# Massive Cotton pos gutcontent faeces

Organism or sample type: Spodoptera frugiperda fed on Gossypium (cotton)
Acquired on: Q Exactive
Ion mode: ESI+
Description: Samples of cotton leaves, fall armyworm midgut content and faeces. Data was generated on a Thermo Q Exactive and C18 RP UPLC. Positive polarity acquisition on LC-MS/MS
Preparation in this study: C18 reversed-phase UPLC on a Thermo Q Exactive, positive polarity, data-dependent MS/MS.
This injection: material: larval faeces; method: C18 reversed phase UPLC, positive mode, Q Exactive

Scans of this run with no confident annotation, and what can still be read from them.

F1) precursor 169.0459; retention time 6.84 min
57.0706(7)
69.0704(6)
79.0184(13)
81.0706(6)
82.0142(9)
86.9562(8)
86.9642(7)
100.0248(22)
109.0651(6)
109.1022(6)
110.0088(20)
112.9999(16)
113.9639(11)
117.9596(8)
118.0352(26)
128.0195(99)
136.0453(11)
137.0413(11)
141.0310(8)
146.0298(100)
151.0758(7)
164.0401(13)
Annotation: Probably not a sample metabolite as such: magnesium adduct ion, MgC5H9N2O3+. This scan alone may not settle the call.

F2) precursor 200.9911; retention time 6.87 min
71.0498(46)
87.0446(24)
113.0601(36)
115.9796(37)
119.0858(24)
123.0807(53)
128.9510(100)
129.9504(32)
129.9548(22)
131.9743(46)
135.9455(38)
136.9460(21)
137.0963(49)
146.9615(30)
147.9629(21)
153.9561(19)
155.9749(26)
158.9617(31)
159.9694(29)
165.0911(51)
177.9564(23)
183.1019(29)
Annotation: Likely inorganic or metal-containing ion. This scan alone may not settle the call.

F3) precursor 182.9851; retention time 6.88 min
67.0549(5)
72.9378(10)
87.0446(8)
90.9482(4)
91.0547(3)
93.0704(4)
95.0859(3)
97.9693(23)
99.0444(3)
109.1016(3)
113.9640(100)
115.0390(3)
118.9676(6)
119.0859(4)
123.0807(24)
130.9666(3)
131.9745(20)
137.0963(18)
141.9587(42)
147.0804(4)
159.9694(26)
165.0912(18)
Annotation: Likely inorganic or metal-containing ion. This scan alone may not settle the call.

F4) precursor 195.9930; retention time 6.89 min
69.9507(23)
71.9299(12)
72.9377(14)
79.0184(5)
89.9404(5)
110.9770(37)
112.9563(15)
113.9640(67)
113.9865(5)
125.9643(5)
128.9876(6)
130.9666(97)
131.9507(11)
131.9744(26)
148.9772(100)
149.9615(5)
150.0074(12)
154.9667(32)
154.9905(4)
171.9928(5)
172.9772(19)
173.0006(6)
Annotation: Likely inorganic or metal-containing ion.

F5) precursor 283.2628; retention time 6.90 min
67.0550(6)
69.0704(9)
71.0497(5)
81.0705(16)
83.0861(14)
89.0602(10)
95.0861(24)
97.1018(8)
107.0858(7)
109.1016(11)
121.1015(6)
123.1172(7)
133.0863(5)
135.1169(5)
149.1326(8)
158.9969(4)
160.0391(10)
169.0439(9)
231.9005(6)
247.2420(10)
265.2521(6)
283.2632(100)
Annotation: Ion C18H35O2+, likely [M+H]+ of C18H34O2; structure open.
Peak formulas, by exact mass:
67.0550 C5H7+
69.0704 C5H9+
71.0497 C4H7O+
81.0705 C6H9+
83.0861 C6H11+
95.0861 C7H11+
97.1018 C7H13+
107.0858 C8H11+
109.1016 C8H13+
121.1015 C9H13+
123.1172 C9H15+
135.1169 C10H15+
149.1326 C11H17+
247.2420 C18H31+
283.2632 precursor

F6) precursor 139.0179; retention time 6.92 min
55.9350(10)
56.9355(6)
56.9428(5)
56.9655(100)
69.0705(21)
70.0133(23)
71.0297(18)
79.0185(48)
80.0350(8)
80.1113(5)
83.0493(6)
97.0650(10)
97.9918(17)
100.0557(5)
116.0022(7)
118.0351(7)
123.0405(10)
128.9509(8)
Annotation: Likely inorganic or metal-containing ion. This scan alone may not settle the call.

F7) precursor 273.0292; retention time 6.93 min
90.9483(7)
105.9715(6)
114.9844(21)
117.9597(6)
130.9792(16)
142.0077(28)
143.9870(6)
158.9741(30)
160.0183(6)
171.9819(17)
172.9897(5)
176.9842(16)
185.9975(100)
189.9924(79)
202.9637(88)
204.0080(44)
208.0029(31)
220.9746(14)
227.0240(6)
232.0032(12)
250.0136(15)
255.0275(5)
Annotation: Probably not a sample metabolite as such: iron adduct ion, FeC9H15NO5+.

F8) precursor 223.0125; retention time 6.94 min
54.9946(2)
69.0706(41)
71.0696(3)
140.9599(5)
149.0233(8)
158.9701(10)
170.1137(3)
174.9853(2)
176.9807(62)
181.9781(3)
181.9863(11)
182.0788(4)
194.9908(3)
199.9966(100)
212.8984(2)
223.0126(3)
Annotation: Likely metal adduct ion.

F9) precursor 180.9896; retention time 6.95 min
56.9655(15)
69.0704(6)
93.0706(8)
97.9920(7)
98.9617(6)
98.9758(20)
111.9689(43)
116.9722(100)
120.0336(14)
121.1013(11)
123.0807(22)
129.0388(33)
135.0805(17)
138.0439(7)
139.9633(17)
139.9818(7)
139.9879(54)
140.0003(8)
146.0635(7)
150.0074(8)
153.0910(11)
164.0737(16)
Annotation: Likely inorganic or metal-containing ion. This scan alone may not settle the call.

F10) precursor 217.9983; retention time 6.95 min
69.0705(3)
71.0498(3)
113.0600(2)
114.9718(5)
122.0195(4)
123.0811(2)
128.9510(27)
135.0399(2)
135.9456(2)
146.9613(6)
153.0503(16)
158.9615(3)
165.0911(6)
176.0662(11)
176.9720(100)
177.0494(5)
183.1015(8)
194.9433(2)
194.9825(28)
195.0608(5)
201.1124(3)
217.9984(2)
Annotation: Likely inorganic or metal-containing ion.

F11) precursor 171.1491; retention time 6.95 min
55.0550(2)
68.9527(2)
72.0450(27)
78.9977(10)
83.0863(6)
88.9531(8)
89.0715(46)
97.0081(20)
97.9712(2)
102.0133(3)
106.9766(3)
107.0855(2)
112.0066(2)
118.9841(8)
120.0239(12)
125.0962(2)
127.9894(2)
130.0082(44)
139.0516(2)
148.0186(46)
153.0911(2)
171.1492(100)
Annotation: [M+H]+ of C9H18N2O; best candidate, uncertain: 3-Cyclohexyl-1,1-dimethylurea, CN(C)C(=O)NC1CCCCC1.

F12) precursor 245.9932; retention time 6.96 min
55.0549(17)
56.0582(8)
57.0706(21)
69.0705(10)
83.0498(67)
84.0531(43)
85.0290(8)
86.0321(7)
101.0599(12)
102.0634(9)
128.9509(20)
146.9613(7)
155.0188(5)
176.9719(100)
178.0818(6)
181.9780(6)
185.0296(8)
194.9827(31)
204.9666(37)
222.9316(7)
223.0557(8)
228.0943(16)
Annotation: Likely inorganic or metal-containing ion. This scan alone may not settle the call.

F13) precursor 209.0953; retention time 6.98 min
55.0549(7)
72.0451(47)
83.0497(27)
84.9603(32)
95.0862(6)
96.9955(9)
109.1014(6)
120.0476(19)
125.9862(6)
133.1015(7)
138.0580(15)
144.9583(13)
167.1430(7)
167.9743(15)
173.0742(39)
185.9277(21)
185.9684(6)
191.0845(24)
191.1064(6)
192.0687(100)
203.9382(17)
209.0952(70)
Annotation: Tentative composition C7H17N2O3S+. This ion alone may not settle the call.
Peak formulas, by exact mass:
55.0549 C4H7+
72.0451 C3H6NO+
83.0497 C5H7O+
95.0862 C7H11+
96.9955 CH5O3S+
120.0476 C4H10NOS+
138.0580 C4H12NO2S+
173.0742 C7H13N2OS+
191.0845 C7H15N2O2S+
192.0687 C7H14NO3S+
209.0952 precursor

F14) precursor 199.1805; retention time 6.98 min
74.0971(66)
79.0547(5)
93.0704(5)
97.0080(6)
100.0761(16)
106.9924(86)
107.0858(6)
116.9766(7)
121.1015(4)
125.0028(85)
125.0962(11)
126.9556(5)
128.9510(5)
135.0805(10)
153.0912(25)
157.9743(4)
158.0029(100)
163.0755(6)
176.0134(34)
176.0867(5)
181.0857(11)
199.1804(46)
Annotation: Tentative composition C11H23N2O+. Much of the strong signal is not assigned to this ion.

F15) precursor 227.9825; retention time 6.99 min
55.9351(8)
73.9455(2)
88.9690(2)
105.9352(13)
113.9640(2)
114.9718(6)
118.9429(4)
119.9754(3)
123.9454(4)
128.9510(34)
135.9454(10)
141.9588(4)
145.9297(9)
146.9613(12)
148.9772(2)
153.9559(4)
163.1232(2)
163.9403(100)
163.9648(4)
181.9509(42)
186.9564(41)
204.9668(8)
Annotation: Likely inorganic or metal-containing ion.

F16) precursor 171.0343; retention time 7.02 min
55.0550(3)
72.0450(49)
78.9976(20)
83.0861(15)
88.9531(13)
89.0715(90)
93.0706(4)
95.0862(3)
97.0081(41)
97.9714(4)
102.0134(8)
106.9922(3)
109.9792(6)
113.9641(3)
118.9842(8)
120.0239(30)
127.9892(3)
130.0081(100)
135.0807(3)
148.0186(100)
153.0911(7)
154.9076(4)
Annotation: Unknown.

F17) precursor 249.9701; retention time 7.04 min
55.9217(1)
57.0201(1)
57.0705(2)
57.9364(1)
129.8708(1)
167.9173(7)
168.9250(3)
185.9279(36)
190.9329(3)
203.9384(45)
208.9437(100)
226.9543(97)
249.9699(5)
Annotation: Likely inorganic or metal-containing ion.

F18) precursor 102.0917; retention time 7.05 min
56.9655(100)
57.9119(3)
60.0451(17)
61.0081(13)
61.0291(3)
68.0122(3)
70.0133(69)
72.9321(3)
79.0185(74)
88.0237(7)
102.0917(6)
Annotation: Tentative composition C5H12NO+. Possibly formed in the source. Much of the strong signal is not assigned to this ion.

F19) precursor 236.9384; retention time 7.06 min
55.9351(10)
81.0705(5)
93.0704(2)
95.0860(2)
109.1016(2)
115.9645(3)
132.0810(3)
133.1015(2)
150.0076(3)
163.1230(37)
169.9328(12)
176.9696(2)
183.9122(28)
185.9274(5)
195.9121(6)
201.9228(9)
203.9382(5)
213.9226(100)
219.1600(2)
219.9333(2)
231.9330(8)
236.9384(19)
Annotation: Likely inorganic or metal-containing ion.

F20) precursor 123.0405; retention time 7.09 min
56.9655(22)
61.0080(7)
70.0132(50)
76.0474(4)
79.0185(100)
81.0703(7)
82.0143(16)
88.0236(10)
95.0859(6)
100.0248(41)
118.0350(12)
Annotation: Probably not a sample metabolite as such: magnesium adduct ion, MgC4H7N2O+.

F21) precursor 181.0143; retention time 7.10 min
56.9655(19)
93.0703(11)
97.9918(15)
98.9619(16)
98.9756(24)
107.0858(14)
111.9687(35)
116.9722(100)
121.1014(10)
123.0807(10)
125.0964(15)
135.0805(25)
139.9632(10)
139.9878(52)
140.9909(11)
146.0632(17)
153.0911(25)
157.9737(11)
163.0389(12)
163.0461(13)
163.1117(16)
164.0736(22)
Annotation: Likely inorganic or metal-containing ion. This scan alone may not settle the call.

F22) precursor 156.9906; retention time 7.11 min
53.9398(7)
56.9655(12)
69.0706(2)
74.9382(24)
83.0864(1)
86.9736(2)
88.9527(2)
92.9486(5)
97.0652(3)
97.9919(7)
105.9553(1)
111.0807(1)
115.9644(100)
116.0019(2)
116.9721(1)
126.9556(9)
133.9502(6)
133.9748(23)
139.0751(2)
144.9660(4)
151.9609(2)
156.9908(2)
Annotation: Likely inorganic or metal-containing ion.
